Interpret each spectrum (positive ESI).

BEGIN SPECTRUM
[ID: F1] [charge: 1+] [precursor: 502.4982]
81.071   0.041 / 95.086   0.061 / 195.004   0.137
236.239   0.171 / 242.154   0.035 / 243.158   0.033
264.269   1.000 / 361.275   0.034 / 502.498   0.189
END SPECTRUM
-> Best ion formula, uncertain: C34H64NO+. Observed at 13.5 min.
Assigned peaks: m/z 81.071 C6H9+ | m/z 95.086 C7H11+ | m/z 236.239 C16H30N+ | m/z 264.269 C18H34N+ | m/z 502.498 C34H64NO+ precursor
Chance of each structure for C34H63NO [M+H]+: N-[(Z)-hexadec-9-enyl]octadeca-9,12-dienamide, CCCCCC=CCC=CCCCCCCCC(=O)NCCCCCCCCC=CCCCCCC 14% | N-[(9Z,12Z)-octadeca-9,12-dienyl]hexadec-9-enamide, CCCCCC=CCC=CCCCCCCCCNC(=O)CCCCCCCC=CCCCCCC 9% | other 77%

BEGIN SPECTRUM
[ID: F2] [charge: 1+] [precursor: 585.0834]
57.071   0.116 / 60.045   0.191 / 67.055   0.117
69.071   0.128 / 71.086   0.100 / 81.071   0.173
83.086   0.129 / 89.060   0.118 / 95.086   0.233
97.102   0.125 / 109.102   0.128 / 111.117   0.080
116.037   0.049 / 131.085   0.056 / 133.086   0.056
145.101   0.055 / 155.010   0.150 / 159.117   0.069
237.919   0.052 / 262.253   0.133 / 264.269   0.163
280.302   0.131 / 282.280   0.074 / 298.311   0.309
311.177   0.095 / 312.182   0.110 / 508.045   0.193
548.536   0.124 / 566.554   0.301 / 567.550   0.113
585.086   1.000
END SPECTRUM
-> By mass alone: 159.117 C12H15+, 111.117 C8H15+, 109.102 C8H13+, 97.102 C7H13+, 95.086 C7H11+, 89.060 C4H9O2+, 83.086 C6H11+, 81.071 C6H9+, 71.086 C5H11+, 69.071 C5H9+, 67.055 C5H7+, 60.045 C2H6NO+, 57.071 C4H9+. Commonly read as 89.060 (polyethylene glycol unit), though other structures fit. Observed at 13.5 min.

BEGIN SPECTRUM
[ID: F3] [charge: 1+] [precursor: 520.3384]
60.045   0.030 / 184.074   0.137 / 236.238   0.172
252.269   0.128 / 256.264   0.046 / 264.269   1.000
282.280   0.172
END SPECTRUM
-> Formula candidates: C26H51NO7P+ (score 0.23, explains 85%). Observed at 13.5 min.

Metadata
Source given for the study: cereal vinegar sediment (food)
Acquired on: Q Exactive HF-X
Material: cereal vinegar sediment
Method: positive mode, HSS T3, Q Exactive HF-X
Extract: 80% methanol
Data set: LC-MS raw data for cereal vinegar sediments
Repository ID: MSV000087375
